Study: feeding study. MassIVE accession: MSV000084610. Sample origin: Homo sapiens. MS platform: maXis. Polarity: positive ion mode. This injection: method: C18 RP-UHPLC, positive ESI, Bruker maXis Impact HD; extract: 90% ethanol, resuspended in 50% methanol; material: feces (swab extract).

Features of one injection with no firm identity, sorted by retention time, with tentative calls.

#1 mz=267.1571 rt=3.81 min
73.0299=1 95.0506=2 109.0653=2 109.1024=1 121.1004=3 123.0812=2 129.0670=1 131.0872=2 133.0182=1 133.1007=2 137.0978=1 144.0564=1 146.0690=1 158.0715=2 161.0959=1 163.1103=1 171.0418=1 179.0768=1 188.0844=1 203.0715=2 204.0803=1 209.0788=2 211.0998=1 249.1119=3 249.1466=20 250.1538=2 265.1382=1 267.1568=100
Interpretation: Composition C15H23O4+; not identified further. A better scan would help confirm this.

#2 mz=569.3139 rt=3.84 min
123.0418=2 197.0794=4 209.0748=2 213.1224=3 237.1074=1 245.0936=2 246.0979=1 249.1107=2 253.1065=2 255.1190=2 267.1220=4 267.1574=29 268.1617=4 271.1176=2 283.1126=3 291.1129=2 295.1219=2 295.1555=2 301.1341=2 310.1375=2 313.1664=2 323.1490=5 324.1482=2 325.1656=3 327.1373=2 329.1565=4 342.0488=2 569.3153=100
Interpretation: [M+Na]+ of C24H50O13, probably dodecaethylene glycol, OCCOCCOCCOCCOCCOCCOCCOCCOCCOCCOCCOCCO. Another ion of the same compound would help confirm this.

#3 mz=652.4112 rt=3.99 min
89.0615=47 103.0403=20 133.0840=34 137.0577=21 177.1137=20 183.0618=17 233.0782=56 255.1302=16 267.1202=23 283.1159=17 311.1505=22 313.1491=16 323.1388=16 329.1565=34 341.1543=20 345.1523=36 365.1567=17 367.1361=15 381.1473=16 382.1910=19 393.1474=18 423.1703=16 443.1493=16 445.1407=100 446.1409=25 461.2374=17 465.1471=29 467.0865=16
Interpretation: Tentative composition C28H62NO15+. A better scan would help confirm this. Some main peaks are unassigned, so the spectrum may be mixed.

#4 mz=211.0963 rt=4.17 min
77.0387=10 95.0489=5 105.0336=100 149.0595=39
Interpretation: [M+H]+ of C11H14O4, probably 2-(2-Hydroxyethoxy)ethyl benzoate, O=C(OCCOCCO)c1ccccc1. Class: Benzene and substituted derivatives.
Chance of each structure for C11H14O4 [M+H]+: 2-(2-Hydroxyethoxy)ethyl benzoate, O=C(OCCOCCO)c1ccccc1: 75% | something else: 25%

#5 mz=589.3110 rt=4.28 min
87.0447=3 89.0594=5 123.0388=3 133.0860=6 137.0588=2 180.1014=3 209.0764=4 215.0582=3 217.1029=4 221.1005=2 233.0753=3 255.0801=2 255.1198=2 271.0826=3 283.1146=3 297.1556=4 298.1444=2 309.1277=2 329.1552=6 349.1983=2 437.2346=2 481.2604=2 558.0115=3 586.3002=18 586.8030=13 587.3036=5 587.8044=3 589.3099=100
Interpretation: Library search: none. No formula scored well. Small ions: 89.0594 C4H9O2+, 87.0447 C4H7O2+. Possible markers: 89.0594 (polyethylene glycol unit).

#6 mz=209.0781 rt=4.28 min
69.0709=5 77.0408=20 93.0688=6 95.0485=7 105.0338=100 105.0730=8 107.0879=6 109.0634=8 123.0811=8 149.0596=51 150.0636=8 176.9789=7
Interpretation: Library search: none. No formula scored well. Small ions: 69.0709 C5H9+.

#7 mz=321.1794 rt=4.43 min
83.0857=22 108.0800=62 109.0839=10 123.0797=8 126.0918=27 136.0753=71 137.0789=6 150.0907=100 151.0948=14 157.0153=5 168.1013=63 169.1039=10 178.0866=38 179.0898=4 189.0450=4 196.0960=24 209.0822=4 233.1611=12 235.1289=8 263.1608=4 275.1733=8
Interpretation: Likely formula C17H24N2O4 ([M+H]+, ion C17H25N2O4+).

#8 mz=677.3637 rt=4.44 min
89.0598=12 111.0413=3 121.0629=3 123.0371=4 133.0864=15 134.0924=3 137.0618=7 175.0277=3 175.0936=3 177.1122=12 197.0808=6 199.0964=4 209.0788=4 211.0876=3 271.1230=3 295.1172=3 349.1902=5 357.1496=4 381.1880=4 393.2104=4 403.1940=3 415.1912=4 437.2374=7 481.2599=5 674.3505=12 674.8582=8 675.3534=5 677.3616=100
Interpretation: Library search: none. No formula scored well. Small ions: 89.0598 C4H9O2+. Possible markers: 89.0598 (polyethylene glycol unit).

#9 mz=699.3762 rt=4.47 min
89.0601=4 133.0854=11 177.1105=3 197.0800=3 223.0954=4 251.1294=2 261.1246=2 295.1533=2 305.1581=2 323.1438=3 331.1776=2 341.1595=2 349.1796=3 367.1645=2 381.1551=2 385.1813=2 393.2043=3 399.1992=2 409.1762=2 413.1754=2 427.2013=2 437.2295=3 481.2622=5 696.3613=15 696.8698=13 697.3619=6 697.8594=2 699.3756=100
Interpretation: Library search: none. No formula scored well. Small ions: 89.0601 C4H9O2+. Possible markers: 89.0601 (polyethylene glycol unit).

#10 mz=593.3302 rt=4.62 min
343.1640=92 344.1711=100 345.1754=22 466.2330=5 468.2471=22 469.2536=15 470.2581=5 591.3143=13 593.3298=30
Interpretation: Likely formula C33H44N4O6 ([M+H]+, ion C33H45N4O6+). Class: Tetrapyrroles and derivatives.
Chance of each structure for C33H44N4O6 [M+H]+: CCC1=C(C)C(=O)NC1CC1=NC(=Cc2[nH]c(CC3NC(=O)C(CC)C3C)c(C)c2CCC(=O)O)C(CCC(=O)O)=C1C (in silico): 12% | CCC=C(C)C(Cc1[nH]c(C=C2N=C(CC3NC(=O)C(C)=C3CC)C(C)=C2CCC(=O)O)c(CCC(=O)O)c1C)NC=O: 4% | something else: 84%

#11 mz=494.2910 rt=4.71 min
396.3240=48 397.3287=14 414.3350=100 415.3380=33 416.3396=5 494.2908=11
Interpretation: Likely formula C27H43NO5S ([M+H]+, ion C27H44NO5S+).

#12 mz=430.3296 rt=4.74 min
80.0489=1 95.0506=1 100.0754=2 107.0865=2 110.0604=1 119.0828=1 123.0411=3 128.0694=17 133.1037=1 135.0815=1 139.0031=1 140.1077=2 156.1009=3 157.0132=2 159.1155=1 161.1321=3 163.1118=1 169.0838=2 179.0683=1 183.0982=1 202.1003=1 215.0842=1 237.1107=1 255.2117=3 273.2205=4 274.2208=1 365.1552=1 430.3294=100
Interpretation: Tentative composition C27H44NO3+. Another ion of the same compound would help confirm this.

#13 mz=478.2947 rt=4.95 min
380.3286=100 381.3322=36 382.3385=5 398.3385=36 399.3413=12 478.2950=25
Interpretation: Tentative composition C27H44NO4S+.

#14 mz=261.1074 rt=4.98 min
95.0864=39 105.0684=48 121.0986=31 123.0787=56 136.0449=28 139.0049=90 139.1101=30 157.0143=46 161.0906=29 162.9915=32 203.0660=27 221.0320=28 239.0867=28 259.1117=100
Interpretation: Tentative composition C13H18NaO4+. A better scan would help confirm this.

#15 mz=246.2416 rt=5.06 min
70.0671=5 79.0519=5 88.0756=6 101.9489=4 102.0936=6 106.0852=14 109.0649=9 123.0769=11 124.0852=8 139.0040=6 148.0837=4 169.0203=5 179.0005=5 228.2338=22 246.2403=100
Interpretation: Composition C14H32NO2+; not identified further. A better scan would help confirm this.

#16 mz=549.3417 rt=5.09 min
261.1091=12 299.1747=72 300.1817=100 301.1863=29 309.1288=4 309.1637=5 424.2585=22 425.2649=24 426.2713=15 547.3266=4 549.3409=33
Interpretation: Likely formula C32H44N4O4 ([M+H]+, ion C32H45N4O4+). Class: Tetrapyrroles and derivatives. A better scan would help confirm this.

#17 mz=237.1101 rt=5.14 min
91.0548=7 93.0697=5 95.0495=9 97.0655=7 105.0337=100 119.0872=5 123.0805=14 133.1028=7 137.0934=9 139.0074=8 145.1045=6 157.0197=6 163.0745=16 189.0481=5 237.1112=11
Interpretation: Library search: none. Candidate ion formulas, none certain: C13H17O4+ 0.28.

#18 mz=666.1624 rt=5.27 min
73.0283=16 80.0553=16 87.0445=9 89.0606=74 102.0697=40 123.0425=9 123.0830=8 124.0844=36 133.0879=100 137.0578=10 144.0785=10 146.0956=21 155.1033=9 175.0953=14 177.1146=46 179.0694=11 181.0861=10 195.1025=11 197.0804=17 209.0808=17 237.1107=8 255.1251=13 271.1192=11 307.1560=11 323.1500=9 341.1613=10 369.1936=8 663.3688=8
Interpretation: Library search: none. No formula scored well. Small ions: 89.0606 C4H9O2+, 87.0445 C4H7O2+, 73.0283 C3H5O2+. Possible markers: 89.0606 (polyethylene glycol unit).

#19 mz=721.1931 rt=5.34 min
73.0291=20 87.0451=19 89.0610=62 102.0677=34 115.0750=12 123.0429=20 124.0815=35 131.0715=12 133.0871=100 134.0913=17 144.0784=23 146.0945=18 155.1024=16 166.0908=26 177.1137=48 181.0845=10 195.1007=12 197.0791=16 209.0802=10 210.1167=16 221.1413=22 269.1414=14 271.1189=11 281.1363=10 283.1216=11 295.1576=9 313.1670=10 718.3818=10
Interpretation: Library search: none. No formula scored well. Small ions: 89.0610 C4H9O2+, 87.0451 C4H7O2+, 73.0291 C3H5O2+. Possible markers: 89.0610 (polyethylene glycol unit).
